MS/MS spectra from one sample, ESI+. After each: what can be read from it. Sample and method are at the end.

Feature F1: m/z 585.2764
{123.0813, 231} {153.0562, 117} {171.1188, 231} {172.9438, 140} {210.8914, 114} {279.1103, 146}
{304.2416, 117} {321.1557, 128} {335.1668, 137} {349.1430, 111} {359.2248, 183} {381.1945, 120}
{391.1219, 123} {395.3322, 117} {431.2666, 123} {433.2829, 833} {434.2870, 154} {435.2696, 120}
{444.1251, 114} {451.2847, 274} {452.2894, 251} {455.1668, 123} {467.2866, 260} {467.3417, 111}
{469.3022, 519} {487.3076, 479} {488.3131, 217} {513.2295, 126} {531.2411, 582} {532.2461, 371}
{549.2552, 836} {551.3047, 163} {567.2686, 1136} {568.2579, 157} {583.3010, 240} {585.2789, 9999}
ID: Precursor loses H2O to 567.2686. Small ions: 123.0813 C8H11O+. Retention 6.7 min.

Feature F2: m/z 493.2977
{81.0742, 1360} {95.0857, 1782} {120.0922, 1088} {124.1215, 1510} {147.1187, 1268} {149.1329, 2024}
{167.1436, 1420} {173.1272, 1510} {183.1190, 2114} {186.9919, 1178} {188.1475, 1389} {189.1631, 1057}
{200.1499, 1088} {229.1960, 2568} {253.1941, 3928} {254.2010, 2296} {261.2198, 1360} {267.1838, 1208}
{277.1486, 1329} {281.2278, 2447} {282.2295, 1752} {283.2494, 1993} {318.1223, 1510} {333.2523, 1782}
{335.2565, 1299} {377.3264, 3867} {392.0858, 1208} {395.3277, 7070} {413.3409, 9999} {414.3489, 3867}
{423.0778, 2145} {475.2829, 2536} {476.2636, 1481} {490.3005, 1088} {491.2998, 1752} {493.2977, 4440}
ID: Best ion formula, uncertain: C28H45O5S+. Retention 6.7 min.

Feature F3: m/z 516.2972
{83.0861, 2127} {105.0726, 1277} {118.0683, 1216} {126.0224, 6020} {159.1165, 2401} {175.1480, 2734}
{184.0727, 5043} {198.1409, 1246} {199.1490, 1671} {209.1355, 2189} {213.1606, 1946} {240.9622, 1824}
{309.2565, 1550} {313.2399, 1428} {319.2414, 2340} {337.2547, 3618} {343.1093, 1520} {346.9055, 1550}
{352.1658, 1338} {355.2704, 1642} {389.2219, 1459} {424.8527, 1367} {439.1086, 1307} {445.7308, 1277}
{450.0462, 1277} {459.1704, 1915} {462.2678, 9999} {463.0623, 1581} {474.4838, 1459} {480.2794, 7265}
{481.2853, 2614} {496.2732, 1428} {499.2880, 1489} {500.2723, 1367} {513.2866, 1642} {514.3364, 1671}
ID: Precursor loses 2 H2O to 480.2794, 3 H2O to 462.2678. Small ions: 83.0861 C6H11+. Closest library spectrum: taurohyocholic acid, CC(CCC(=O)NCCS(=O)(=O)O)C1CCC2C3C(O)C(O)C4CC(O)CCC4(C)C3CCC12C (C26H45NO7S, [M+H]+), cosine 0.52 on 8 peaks; too weak to name it. Retention 6.8 min.

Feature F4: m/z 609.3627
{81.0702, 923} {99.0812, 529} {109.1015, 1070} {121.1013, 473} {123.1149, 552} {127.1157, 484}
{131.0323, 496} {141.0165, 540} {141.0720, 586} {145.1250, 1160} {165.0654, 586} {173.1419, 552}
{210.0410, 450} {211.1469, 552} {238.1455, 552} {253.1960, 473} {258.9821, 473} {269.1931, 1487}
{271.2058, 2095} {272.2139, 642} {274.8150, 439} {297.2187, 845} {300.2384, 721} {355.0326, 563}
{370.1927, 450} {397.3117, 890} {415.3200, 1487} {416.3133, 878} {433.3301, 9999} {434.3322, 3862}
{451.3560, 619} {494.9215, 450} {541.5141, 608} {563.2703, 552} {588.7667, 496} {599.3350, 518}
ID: Best ion formula, uncertain: C33H53O10+. The call may need more than this one scan. Retention 6.9 min.

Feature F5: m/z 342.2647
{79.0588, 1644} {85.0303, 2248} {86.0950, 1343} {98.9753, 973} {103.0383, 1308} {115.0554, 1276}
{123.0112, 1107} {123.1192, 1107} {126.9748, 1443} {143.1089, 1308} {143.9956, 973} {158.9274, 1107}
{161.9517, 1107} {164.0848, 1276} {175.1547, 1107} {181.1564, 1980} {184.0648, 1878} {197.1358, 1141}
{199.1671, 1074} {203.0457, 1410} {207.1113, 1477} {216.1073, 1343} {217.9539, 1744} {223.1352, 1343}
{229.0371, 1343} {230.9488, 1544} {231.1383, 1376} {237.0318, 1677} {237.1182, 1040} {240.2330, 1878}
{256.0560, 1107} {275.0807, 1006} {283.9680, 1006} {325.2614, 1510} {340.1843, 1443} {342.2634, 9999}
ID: Best ion formula, uncertain: C19H36NO4+. A better scan would help confirm this. Much of the strong signal is not assigned to this ion. Retention 6.9 min.

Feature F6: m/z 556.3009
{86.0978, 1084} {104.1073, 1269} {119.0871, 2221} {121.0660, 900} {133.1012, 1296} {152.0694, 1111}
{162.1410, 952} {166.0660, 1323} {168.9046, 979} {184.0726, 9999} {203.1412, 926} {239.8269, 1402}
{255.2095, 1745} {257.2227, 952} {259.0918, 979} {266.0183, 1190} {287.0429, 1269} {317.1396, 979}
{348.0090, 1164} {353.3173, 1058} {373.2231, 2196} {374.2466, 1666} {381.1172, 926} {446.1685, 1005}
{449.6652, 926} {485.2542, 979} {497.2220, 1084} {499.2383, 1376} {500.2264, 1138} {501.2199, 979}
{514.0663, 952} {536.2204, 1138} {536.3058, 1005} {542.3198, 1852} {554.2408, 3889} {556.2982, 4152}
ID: Composition C26H48NNaO8P+; not identified further. This ion alone may not settle the call. Retention 6.9 min.

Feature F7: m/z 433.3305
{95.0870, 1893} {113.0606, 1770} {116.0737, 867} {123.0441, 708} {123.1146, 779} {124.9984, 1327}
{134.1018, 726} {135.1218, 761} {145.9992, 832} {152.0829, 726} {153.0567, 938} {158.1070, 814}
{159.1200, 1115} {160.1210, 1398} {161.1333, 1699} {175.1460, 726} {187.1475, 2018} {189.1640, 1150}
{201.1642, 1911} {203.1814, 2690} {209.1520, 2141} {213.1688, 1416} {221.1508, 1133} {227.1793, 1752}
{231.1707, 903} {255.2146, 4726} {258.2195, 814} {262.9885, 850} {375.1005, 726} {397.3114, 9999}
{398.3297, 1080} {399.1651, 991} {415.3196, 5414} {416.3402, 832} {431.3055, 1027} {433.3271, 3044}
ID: Composition C27H45O4+; not identified further. Retention 6.9 min.

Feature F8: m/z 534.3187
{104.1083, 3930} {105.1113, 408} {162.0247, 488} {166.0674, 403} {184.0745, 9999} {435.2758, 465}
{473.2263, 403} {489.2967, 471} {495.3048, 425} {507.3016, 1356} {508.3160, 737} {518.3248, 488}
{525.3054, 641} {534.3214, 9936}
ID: A weak lead: PC 18:2, C26H48NO8P, [M+H]+. Estimated probability 0.66. Retention 6.9 min.
Peak formulas, by exact mass: 104.1083 = C5H14NO+ | 184.0745 = C5H15NO4P+ | 534.3214 = precursor

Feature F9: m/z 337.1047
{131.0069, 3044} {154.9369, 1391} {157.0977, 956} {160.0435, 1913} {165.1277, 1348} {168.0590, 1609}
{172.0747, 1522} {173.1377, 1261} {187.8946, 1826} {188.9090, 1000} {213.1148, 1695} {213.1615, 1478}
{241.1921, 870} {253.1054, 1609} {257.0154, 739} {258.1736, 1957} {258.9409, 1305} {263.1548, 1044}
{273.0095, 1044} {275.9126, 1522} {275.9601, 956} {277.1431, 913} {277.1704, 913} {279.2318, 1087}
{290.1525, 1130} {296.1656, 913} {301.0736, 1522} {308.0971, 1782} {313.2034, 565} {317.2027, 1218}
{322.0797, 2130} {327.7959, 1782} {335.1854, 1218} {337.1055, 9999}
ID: Small ions: 165.1277 C11H17O+, 157.0977 C7H13N2O2+. Retention 7.0 min.

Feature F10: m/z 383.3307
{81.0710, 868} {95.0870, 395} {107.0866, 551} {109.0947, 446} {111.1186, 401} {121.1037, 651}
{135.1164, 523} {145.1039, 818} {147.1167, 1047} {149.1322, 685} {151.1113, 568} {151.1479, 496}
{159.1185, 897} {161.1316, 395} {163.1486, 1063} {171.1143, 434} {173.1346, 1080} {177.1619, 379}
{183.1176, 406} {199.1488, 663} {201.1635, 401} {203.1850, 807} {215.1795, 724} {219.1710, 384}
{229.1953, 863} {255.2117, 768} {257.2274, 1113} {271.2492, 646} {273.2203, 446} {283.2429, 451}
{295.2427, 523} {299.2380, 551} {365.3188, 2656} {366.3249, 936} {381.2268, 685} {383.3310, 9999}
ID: Composition C27H43O+; not identified further. Retention 7.1 min.

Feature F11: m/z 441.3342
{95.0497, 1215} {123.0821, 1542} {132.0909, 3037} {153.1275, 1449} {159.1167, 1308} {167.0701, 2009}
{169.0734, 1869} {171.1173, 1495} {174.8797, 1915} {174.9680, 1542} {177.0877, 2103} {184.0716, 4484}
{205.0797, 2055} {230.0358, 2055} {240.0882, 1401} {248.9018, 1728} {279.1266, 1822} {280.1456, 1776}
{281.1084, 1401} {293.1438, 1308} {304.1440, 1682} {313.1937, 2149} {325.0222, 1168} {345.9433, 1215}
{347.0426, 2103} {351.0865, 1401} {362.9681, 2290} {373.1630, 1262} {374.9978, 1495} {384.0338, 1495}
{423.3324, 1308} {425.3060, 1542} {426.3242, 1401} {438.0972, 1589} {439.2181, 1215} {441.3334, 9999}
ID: Small ions: 171.1173 C13H15+, 95.0497 C6H7O+. Retention 7.1 min.

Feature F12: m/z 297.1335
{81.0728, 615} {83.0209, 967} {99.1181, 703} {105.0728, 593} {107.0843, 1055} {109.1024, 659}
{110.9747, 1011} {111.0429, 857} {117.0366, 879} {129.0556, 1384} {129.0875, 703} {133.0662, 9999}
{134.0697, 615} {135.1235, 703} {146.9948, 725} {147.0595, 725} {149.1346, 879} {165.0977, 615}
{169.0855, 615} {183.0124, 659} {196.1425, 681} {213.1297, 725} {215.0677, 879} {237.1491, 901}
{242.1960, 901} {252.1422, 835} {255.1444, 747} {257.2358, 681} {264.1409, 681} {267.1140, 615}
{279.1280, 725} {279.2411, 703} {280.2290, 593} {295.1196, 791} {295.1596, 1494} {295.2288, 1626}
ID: Small ions: 129.0556 C6H9O3+. Retention 7.1 min.

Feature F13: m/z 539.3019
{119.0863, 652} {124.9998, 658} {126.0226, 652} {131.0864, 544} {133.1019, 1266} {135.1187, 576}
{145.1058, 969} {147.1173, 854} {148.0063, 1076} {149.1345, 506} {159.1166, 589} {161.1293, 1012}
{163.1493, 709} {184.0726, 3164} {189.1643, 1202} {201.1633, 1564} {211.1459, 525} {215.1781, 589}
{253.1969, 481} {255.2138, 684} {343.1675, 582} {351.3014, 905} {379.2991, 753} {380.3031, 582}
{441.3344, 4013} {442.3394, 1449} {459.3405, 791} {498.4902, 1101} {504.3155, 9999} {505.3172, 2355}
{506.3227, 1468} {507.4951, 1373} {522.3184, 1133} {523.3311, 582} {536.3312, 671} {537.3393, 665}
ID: Small ions: 161.1293 C7H17N2O2+, 147.1173 C11H15+, 133.1019 C10H13+, 131.0864 C10H11+, 119.0863 C9H11+. Retention 7.1 min.

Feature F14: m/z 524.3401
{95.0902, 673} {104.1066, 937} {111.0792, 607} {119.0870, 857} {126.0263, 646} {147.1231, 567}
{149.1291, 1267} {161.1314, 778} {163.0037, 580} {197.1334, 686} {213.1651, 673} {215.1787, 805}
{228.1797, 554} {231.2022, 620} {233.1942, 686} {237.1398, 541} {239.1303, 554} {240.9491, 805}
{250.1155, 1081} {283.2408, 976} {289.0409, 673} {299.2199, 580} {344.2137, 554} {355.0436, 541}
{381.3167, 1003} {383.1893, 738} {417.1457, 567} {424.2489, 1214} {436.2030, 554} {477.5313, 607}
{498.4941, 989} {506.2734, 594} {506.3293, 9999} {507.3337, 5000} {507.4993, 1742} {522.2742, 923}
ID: Composition C29H50NO5S+; not identified further. Retention 7.2 min.

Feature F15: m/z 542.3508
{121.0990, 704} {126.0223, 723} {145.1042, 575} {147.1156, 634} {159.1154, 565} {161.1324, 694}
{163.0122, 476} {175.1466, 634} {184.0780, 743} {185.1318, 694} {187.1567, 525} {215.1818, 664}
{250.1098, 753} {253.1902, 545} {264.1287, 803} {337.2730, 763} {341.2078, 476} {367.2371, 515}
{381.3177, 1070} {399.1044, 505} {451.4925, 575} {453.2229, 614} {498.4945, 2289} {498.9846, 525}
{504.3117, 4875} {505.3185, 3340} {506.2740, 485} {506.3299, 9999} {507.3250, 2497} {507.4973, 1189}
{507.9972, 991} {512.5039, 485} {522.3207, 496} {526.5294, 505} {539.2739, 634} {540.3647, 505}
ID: Best ion formula, uncertain: C29H52NO6S+. Retention 7.2 min.

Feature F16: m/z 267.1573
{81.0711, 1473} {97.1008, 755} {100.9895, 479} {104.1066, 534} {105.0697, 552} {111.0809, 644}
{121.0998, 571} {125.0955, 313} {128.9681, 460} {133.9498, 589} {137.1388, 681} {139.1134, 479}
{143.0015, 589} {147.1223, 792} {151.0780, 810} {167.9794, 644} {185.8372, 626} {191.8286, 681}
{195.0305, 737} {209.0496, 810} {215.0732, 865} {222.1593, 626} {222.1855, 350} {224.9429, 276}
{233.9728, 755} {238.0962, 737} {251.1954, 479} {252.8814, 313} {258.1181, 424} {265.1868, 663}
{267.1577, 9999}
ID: Precursor loses C6H10O4 to 121.0998. Small ions: 111.0809 C7H11O+. Retention 7.3 min.

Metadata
Organism or sample type: Mus musculus
MS platform: maXis 4G
Run details: dose: undiluted; extract: methanol; material: portal vein blood plasma; setting: germ-free
Study: GF vs SPF murine portal peripheral blood
